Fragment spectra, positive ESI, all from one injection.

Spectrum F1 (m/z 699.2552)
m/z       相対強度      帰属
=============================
136.076   130       C8H10NO+
164.070   122       C9H10NO2+
228.065   60        C13H10NO3+
231.065   111       C13H11O4+
246.075   119
299.090   79
319.117   1000      C17H19O6+
325.107   107       C19H17O5+
331.117   206       C18H19O6+
357.135   78
366.133   155       C21H20NO5+
382.130   106       C24H18N2O3+•
383.113   110       C21H19O7+
392.112   392       C22H18NO6+
440.134   172       C23H22NO8+
518.181   57        C29H28NO8+
520.193   106       C26H32O11+•
546.176   261       C30H28NO9+
Annotation: Likely formula C38H38N2O11 ([M+H]+, ion C38H39N2O11+). Class: Aryltetralin lignans. A better scan would help confirm this. (p = 0.86). RT 4.5 min.

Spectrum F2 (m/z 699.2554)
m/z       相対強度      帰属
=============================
136.076   203       C8H10NO+
164.071   153       C9H10NO2+
219.065   77        C12H11O4+
231.066   107       C13H11O4+
246.076   114       C13H12NO4+
299.093   78
319.118   1000      C17H19O6+
325.107   87        C19H17O5+
331.117   230       C18H19O6+
357.135   73
366.133   188       C21H20NO5+
382.129   127       C21H20NO6+
383.112   101       C21H19O7+
392.113   469       C22H18NO6+
440.133   199       C23H22NO8+
520.194   116       C26H32O11+•
546.178   216       C30H28NO9+
681.241   72
Annotation: Likely formula C38H38N2O11 ([M+H]+, ion C38H39N2O11+). A better scan would help confirm this. (p = 0.85). RT 4.5 min.

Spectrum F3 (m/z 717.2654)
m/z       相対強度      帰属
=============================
162.055   55        C9H8NO2+
228.064   42
231.065   452       C13H11O4+
246.076   65        C13H12NO4+
299.092   51        C17H15O5+
319.117   777       C17H19O6+
331.117   67        C18H19O6+
357.132   48
366.134   66        C21H20NO5+
383.112   1000      C21H19O7+
392.113   350       C22H18NO6+
412.140   65        C22H22NO7+
429.118   63        C22H21O9+
440.135   45        C23H22NO8+
518.179   236       C26H30O11+•
546.176   405       C30H28NO9+
564.185   41
681.231   42
Annotation: Likely formula C38H40N2O12 ([M+H]+, ion C38H41N2O12+). (p = 0.86). RT 4.4 min.
Ranked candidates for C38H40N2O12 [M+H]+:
- COc1cc(C2c3c(cc(OC)c(O)c3OC)C=C(C(=O)NCC(O)c3ccc(O)cc3)C2C(=O)NCC(O)c2ccc(O)cc2)cc(OC)c1O (in silico) (0.20)
- other (0.80)

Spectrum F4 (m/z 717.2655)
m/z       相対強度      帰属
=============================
136.076   42        C8H10NO+
167.071   35
228.066   67        C13H10NO3+
231.066   97        C13H11O4+
246.076   84        C13H12NO4+
319.117   1000      C17H19O6+
325.105   125
331.118   82        C18H19O6+
357.135   35
363.136   36
366.135   55        C21H20NO5+
381.146   39
383.112   146       C21H19O7+
392.112   136       C22H18NO6+
415.137   57
440.134   52        C23H22NO8+
518.184   44
546.173   125       C27H30O12+•
Annotation: Likely formula C38H40N2O12 ([M+H]+, ion C38H41N2O12+). A better scan would help confirm this. (p = 0.83). RT 4.5 min.
Ranked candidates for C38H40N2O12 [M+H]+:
- COc1cc(C2c3c(cc(OC)c(O)c3OC)C=C(C(=O)NCC(O)c3ccc(O)cc3)C2C(=O)NCC(O)c2ccc(O)cc2)cc(OC)c1O (in silico) (0.16)
- other (0.84)

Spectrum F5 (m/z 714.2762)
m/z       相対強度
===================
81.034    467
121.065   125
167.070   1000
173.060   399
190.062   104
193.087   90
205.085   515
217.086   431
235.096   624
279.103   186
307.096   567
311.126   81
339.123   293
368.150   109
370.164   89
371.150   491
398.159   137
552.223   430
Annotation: Losses from the precursor: C6H10O5 to 552.223. By mass alone: 167.070 C9H11O3+, 121.065 C8H9O+. RT 4.5 min.

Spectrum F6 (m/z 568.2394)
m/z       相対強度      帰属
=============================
161.060   60        C10H9O2+
167.070   1000      C9H11O3+
175.075   250       C11H11O2+
179.070   170       C10H11O3+
182.081   113       C9H12NO3+
187.075   141       C12H11O2+
191.071   144       C11H11O3+
205.086   76        C12H13O3+
217.086   45        C13H13O3+
281.117   43        C18H17O3+
309.112   82        C19H17O4+
321.112   36
326.117   37
341.138   285       C20H21O5+
353.138   109
359.149   119       C20H23O6+
371.148   117
509.205   40
Annotation: Tentatively Scorzonoside, COc1cc(C2Oc3c(OC)cc(C=CCO)cc3C2CO)cc(OC)c1OC1OC(CO)C(O)C(O)C1O or a related isomer (C27H34O12, [M+NH4]+). (p = 0.52). RT 4.5 min.
Ranked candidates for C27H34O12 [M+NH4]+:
- Scorzonoside, COc1cc(C2Oc3c(OC)cc(C=CCO)cc3C2CO)cc(OC)c1OC1OC(CO)C(O)C(O)C1O (0.13)
- COc1cc(C2Oc3c(OC)cc(C=CCO)cc3C2COC2OC(CO)C(O)C(O)C2O)cc(OC)c1O (0.04)
- other (0.83)

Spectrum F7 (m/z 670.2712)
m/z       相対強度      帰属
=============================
69.034    97        C4H5O+
85.029    83        C4H5O2+
87.045    160       C4H7O2+
97.029    182       C5H5O2+
115.039   395       C5H7O3+
133.050   351       C5H9O4+
137.060   545       C8H9O2+
150.076   94        C5H12NO4+
175.075   1000      C11H11O2+
187.076   222       C12H11O2+
189.090   92        C12H13O2+
205.086   263       C12H13O3+
235.096   282       C13H15O4+
271.096   68        C16H15O4+
291.102   80        C19H15O3+
311.128   52        C19H19O4+
323.128   77        C20H19O4+
341.139   113       C20H21O5+
Annotation: Tentatively COc1cc(C2OCC3C(c4ccc(OC5OC(COC6OCC(O)(CO)C6O)C(O)C(O)C5O)c(OC)c4)OCC23)ccc1O or a related isomer (C31H40O15, [M+NH4]+). (p = 0.52). RT 4.5 min.
Ranked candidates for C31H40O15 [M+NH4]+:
- COc1cc(C2OCC3C(c4ccc(OC5OCC(O)(CO)C5O)c(OC)c4)OCC23)ccc1OC1OC(CO)C(O)C(O)C1O (0.24)
- COc1cc(C2OCC3C(c4ccc(OC5OC(COC6OCC(O)(CO)C6O)C(O)C(O)C5O)c(OC)c4)OCC23)ccc1O (0.06)
- COc1cc(C2OCC3C(c4ccc(OC5OC(CO)C(O)C(O)C5OC5OCC(O)(CO)C5O)c(OC)c4)OCC23)ccc1O (0.05)
- other (0.65)

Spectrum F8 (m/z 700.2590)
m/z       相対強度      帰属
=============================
136.077   129       C8H10NO+
137.060   210       C8H9O2+
145.065   97        C10H9O+
163.075   181       C10H11O2+
167.070   330       C9H11O3+
174.056   90
203.070   262       C12H11O3+
204.079   323       C13H11NNa+
205.049   275       C11H9O4+
207.065   1000      C11H11O4+
237.091   168       C16H13O2+
265.085   211       C17H13O3+
283.098   151
297.113   153       C18H17O4+
312.124   97        C18H18NO4+
319.120   120       C20H17NO3+•
340.119   123       C19H18NO5+
342.135   117
Annotation: Best ion formula, uncertain: C33H43NNaO14+. Another ion of the same compound would help confirm this. (p = 0.60). RT 4.4 min.

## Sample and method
Organism or sample type: Capsicum annuum
Mass spectrometer: Orbitrap Fusion
Setting: botanical garden, adult live plants
Material: leaf
Study: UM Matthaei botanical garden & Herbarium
Tags: Plant peptides
